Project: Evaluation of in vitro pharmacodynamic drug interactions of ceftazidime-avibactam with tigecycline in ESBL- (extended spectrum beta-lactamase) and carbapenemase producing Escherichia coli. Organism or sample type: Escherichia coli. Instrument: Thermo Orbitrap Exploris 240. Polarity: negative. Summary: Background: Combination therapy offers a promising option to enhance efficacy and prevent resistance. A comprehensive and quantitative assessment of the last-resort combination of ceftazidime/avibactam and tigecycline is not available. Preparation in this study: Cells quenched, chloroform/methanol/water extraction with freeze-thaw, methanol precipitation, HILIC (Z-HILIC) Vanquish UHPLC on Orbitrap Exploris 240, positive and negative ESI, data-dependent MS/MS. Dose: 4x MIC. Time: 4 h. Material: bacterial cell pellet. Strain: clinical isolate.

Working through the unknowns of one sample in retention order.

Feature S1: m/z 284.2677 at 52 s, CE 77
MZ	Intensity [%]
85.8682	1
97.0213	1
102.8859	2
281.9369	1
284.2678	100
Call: Ion formula probably C18H35O2-. The selected precursor is its M+1 isotope peak.

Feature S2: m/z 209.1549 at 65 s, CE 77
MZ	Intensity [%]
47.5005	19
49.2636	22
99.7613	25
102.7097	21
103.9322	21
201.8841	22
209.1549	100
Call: Composition C13H21O2-; not identified further. This scan alone may not settle the call. Much of the strong signal is not assigned to this ion.

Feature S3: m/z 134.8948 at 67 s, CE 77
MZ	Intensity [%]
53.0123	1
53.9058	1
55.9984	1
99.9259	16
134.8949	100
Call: Reads as inorganic or metal-containing ion. Confidence 0.65.
